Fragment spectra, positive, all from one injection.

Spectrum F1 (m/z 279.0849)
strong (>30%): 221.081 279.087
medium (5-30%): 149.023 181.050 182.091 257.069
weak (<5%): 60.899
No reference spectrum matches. Tentative formulas, best first: C14H15O6+ 0.21. RT 1.4 min.

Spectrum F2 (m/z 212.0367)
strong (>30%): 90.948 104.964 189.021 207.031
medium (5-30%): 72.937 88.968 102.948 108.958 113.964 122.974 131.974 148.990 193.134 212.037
Likely iron adduct ion: FeC8H14NO2+. Estimated probability 0.92. RT 1.3 min.

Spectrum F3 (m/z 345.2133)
strong (>30%): 70.066 [C4H8N+] 175.119 [C6H15N4O2+ loss of C9H14O3] 345.216 [C15H29N4O5+ (precursor)]
medium (5-30%): 60.056 87.044 [C4H7O2+] 112.087 [C5H10N3+] 116.071 [C5H10NO2+] 130.098 [C5H12N3O+] 158.093 [C6H12N3O2+ loss of C9H17NO3] 172.061 [C7H10NO4+ loss of C8H19N3O] 183.003 260.990
weak (<5%): 84.081 [C5H10N+] 114.103 [C5H12N3+]
Best ion formula, uncertain: C15H29N4O5+. Estimated probability 0.66. RT 1.2 min.
Chance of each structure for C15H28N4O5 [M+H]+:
  N=C(N)NCCCC(NC(=O)CCCCCCCC(=O)O)C(=O)O (in silico) 0.14
  other 0.86

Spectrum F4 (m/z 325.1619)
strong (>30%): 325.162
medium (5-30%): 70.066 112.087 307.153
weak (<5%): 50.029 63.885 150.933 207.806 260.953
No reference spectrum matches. No confident formula. Fragments with one fitting formula: 112.087 C5H10N3+, 70.066 C4H8N+. Possible markers: 70.066 (proline immonium). RT 1.5 min.

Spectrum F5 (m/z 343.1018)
strong (>30%): 181.050 [C9H9O4+ loss of C6H10O5]
medium (5-30%): 81.034 [C5H5O+] 85.028 [C4H5O2+] 109.028 [C6H5O2+] 140.046 155.070 [C8H11O3+ loss of C7H8O6] 182.053 325.090
weak (<5%): 70.065 99.044 171.066 199.060
Tentatively COc1cc(C(=O)OCC2OC(O)C(O)C(O)C2O)cc(OC)c1O or a related isomer (C15H20O10, [M+H-H2O]+). Likely class: Tannins. Estimated probability 0.52. RT 1.5 min.
Chance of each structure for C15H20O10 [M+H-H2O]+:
  COc1cc(C(=O)OCC2OC(O)C(O)C(O)C2O)cc(OC)c1O 0.35
  Benzoic acid + 1O, 2MeO, O-Hex, COc1cc(C(=O)OC2OC(CO)C(O)C(O)C2O)cc(OC)c1O 0.05
  other 0.60

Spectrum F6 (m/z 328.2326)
strong (>30%): 89.060 [C4H9O2+] 133.086 [C6H13O3+ loss of C8H21NO4] 283.175 [C12H27O7+ loss of C2H7N]
medium (5-30%): 70.065 112.087 170.167 177.113 [C8H17O4+ loss of C6H17NO3]
weak (<5%): 277.875
Best ion formula, uncertain: C14H34NO7+. Likely class: Organooxygen compounds. Estimated probability 0.90. RT 1.5 min.

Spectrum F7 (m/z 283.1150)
strong (>30%): 89.060 [C4H9O2+ loss of C8H11NaO4] 133.086 [C6H13O3+ loss of C6H7NaO3]
medium (5-30%): 177.112 [C8H17O4+ loss of C4H3NaO2] 283.115 [C12H20NaO6+ (precursor)]
weak (<5%): 87.044 107.070 265.141
Best ion formula, uncertain: C12H20NaO6+. Estimated probability 0.52. RT 1.6 min.

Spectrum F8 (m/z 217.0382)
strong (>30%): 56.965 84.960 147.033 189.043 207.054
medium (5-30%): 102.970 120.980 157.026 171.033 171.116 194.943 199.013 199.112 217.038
Likely calcium adduct ion: CaC7H13O5+. Estimated probability 0.69. RT 1.5 min.

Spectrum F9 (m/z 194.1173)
strong (>30%): 135.044 [C8H7O2+ loss of C3H9N] 194.118 [C11H16NO2+ (precursor)]
medium (5-30%): 58.066 [C3H8N+ loss of C8H8O2] 107.049 [C7H7O+ loss of C4H9NO] 135.081 [C9H11O+ loss of C2H5NO] 188.925
weak (<5%): 56.965 89.060 95.049 105.070 113.964 119.085 [C9H11+ loss of C2H5NO2] 149.096 [C10H13O+ loss of CH3NO] 170.914
Tentatively (4-carboxyphenyl)methyl-trimethylazanium, C[N+](C)(C)Cc1ccc(C(=O)O)cc1 or a related isomer (C11H16NO2, [M]+). Estimated probability 0.51. RT 1.6 min.
Chance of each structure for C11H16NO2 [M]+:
  (4-carboxyphenyl)methyl-trimethylazanium, C[N+](C)(C)Cc1ccc(C(=O)O)cc1 0.49
  (3-carboxyphenyl)methyl-trimethylazanium, C[N+](C)(C)Cc1cccc(C(=O)O)c1 0.03
  other 0.48

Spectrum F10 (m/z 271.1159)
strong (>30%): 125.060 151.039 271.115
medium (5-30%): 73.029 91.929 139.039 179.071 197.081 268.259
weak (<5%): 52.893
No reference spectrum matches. Tentative formulas, best first: C11H20NaO6+ 0.08. Fragments with one fitting formula: 125.060 C7H9O2+, 73.029 C3H5O2+. RT 1.5 min.

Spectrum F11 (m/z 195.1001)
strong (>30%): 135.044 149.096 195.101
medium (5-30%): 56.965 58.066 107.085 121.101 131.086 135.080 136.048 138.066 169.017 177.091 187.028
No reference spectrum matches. No confident formula. Precursor loses H2O to 177.091, C2H4O2 to 135.080. Fragments with one fitting formula: 149.096 C10H13O+, 138.066 C6H8N3O+, 135.080 C9H11O+, 131.086 C10H11+, 121.101 C9H13+, 107.085 C8H11+, 58.066 C3H8N+. RT 1.3 min.

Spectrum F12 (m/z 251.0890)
strong (>30%): 251.089 [C11H16NaO5+ (precursor)]
medium (5-30%): 107.085 [C8H11+ loss of C3H5NaO5] 116.987 121.065 [C8H9O+ loss of C3H7NaO4] 161.060 [C10H9O2+ loss of CH7NaO3] 167.070 [C9H11O3+ loss of C2H5NaO2] 191.070 [C11H11O3+ loss of H5NaO2] 193.085 [C9H14NaO3+ loss of C2H2O2] 233.079 [C11H14NaO4+ loss of H2O] 246.741
weak (<5%): 57.051 74.076 76.065 191.105
Best ion formula, uncertain: C11H16NaO5+. Estimated probability 0.82. RT 1.5 min.

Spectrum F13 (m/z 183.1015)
strong (>30%): 99.044 [C5H7O2+ loss of C5H8O] 125.060 [C7H9O2+ loss of C3H6O] 133.028 137.060 [C8H9O2+ loss of C2H6O] 183.101 [C10H15O3+ (precursor)]
medium (5-30%): 71.049 [C4H7O+ loss of C6H8O2] 95.086 [C7H11+ loss of C3H4O3] 123.080 [C8H11O+ loss of C2H4O2] 127.075 [C7H11O2+ loss of C3H4O] 134.032 137.096 [C9H13O+ loss of CH2O2] 155.107 [C9H15O2+ loss of CO] 165.055 165.091 [C10H13O2+ loss of H2O]
Likely formula C10H14O3 ([M+H]+, ion C10H15O3+). Estimated probability 0.84. RT 1.3 min.

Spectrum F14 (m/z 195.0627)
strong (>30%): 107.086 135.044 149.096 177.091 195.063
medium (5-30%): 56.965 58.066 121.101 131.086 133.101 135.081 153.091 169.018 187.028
Best ion formula, uncertain: C8H12NaO4+. A better scan would help confirm this. RT 1.2 min.

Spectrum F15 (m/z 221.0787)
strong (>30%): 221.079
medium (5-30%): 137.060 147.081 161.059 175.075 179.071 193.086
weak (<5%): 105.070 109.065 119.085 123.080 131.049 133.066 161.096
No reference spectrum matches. No confident formula. Fragments with one fitting formula: 123.080 C8H11O+, 119.085 C9H11+, 109.065 C7H9O+, 105.070 C8H9+. RT 1.2 min.

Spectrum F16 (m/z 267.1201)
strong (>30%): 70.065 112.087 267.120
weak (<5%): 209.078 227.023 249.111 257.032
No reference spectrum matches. Tentative formulas, best first: C10H15N6O3+ 0.78. Top candidate: [M+H]+ of C10H14N6O3. Under C10H15N6O3+: assigned ions: 209.078 C7H9N6O2+, 112.087 C5H10N3+, 70.065 C4H8N+. RT 1.4 min.

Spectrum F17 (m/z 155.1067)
strong (>30%): 71.049 [C4H7O+ loss of C5H8O] 95.086 [C7H11+ loss of C2H4O2] 97.065 [C6H9O+ loss of C3H6O] 99.044 [C5H7O2+ loss of C4H8] 113.964 155.107 [C9H15O2+ (precursor)]
medium (5-30%): 72.937 85.065 [C5H9O+ loss of C4H6O] 93.070 [C7H9+ loss of C2H6O2] 95.049 [C6H7O+ loss of C3H8O] 109.101 [C8H13+ loss of CH2O2] 127.039 131.974 137.096 [C9H13O+ loss of H2O]
Likely formula C9H14O2 ([M+H]+, ion C9H15O2+). Estimated probability 0.86. RT 1.5 min.

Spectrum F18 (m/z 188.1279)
strong (>30%): 74.024 [C2H4NO2+ loss of C7H14O] 99.081 [C6H11O+ loss of C3H7NO2] 115.112 [C7H15O+ loss of C2H3NO2] 155.034
medium (5-30%): 55.055 [C4H7+ loss of C5H11NO3] 71.086 [C5H11+ loss of C4H7NO3] 97.101 [C7H13+ loss of C2H5NO3] 127.039 128.107 [C7H14NO+ loss of C2H4O2] 141.055 142.123 [C8H16NO+ loss of CH2O2] 156.038 188.128 [C9H18NO3+ (precursor)]
weak (<5%): 161.059
Tentatively 2-amino-4-oxononanoic acid, CCCCCC(=O)CC(N)C(=O)O (C9H17NO3, [M+H]+). Likely class: Carboxylic acids and derivatives. Estimated probability 0.68. RT 1.6 min.
Chance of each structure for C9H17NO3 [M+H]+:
  2-amino-4-oxononanoic acid, CCCCCC(=O)CC(N)C(=O)O 0.68
  other 0.32

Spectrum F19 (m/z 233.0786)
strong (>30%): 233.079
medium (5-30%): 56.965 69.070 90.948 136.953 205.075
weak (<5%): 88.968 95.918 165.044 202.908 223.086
Best ion formula, uncertain: C11H14NaO4+. Possibly formed in the source. RT 1.6 min.

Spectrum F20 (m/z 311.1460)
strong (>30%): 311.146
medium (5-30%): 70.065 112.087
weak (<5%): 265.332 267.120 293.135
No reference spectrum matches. Tentative formulas, best first: C12H19N6O4+ 0.84. Top candidate: [M+H]+ of C12H18N6O4. Under C12H19N6O4+: fragments: 293.135 C12H17N6O3+, 267.120 C10H15N6O3+, 112.087 C5H10N3+, 70.065 C4H8N+. Precursor loses H2O to 293.135. RT 1.5 min.

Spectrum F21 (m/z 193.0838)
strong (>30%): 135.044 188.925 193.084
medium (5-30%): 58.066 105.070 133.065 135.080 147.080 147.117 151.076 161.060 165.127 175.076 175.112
Best ion formula, uncertain: C9H14NaO3+. Another ion of the same compound would help confirm this. RT 1.4 min.

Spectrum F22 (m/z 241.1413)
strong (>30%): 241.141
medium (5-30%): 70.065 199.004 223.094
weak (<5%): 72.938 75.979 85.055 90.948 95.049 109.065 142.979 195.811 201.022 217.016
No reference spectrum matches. No confident formula. Fragments with one fitting formula: 109.065 C7H9O+, 70.065 C4H8N+. Possible markers: 70.065 (proline immonium). RT 1.4 min.

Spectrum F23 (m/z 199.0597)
strong (>30%): 95.049 [C6H7O+ loss of C3H4O4] 140.047 [C7H8O3+•]
medium (5-30%): 56.965 74.097 84.960 123.044 [C7H7O2+ loss of C2H4O3] 136.905 155.070 [C8H11O3+ loss of CO2] 189.045
weak (<5%): 100.076 139.076 172.075 181.050 181.086
Tentatively Syringic acid, COc1cc(C(=O)O)cc(OC)c1O or a related isomer (C9H10O5, [M+H]+). Likely class: Benzene and substituted derivatives. Estimated probability 0.67. RT 1.5 min.
Chance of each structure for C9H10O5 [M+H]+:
  Syringic acid, COc1cc(C(=O)O)cc(OC)c1O 0.34
  3-Hydroxy-4,5-dimethoxybenzoic acid, COc1cc(C(=O)O)cc(O)c1OC 0.19
  other 0.47

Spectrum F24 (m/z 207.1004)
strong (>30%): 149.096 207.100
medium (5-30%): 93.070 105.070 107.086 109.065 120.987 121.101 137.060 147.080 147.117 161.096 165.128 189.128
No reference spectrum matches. No confident formula. Precursor loses CH2O2 to 161.096, C2H4O2 to 147.080, C3H2O3 to 121.101. Fragments with one fitting formula: 149.096 C10H13O+, 147.117 C11H15+, 121.101 C9H13+, 109.065 C7H9O+, 107.086 C8H11+, 105.070 C8H9+, 93.070 C7H9+. RT 1.4 min.

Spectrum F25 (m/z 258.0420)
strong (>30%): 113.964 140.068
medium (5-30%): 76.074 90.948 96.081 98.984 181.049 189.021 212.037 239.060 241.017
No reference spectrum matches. No confident formula. Precursor loses NH3 to 241.017, CH2O2 to 212.037. Fragments with one fitting formula: 96.081 C6H10N+. RT 1.4 min.

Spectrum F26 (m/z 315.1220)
strong (>30%): 161.060 [C10H9O2+ loss of C8H10O3] 255.101 [C16H15O3+ loss of C2H4O2] 283.096 [C17H15O4+ loss of CH4O]
medium (5-30%): 70.065 131.105 223.076 [C15H11O2+ loss of C3H8O3] 265.088 271.116 284.102 291.290 297.882
weak (<5%): 60.009
Best ion formula, uncertain: C18H19O5+. Another ion of the same compound would help confirm this. Estimated probability 0.56. RT 1.6 min.

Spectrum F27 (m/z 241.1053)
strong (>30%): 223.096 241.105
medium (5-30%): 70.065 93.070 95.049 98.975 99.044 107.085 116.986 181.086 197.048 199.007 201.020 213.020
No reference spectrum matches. No confident formula. Precursor loses H2O to 223.096. Fragments with one fitting formula: 107.085 C8H11+, 99.044 C5H7O2+, 93.070 C7H9+, 70.065 C4H8N+. Possible markers: 70.065 (proline immonium). RT 1.6 min.

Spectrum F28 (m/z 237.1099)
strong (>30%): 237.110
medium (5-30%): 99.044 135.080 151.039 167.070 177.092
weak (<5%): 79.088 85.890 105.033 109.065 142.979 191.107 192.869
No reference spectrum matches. Tentative formulas, best first: C11H18NaO4+ 0.09. Fragments with one fitting formula: 109.065 C7H9O+, 99.044 C5H7O2+. RT 1.6 min.

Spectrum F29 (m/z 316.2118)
strong (>30%): 216.124 [C10H18NO4+ loss of C6H12O] 316.212 [C16H30NO5+ (precursor)]
medium (5-30%): 70.065 [C4H8N+] 87.044 [C4H7O2+] 102.091 [C5H12NO+] 159.066 [C7H11O4+ loss of C9H19NO] 176.092 [C7H14NO4+ loss of C9H16O] 298.165
weak (<5%): 85.065 92.126 99.044 [C5H7O2+] 144.066 193.054 309.006
Tentatively COC(=O)CCC(=O)OCCN1C(C)(C)CC(O)CC1(C)C (C16H29NO5, [M+H]+). Estimated probability 0.64. RT 1.2 min.
Chance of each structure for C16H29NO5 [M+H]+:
  COC(=O)CCC(=O)OCCN1C(C)(C)CC(O)CC1(C)C 0.64
  C=C(CC(=O)OC)OOCCN1C(C)(C)CC(O)CC1(C)C 0.06
  COC(=O)CCC(=O)OCCN1C(C)(C)CCC(O)C1(C)C 0.03
  other 0.27

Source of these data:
Mass spectrometer: Q Exactive
Run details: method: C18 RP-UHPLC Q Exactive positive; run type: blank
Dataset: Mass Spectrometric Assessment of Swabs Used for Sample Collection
Tags: Swab, metabolomics, GNPS, feces
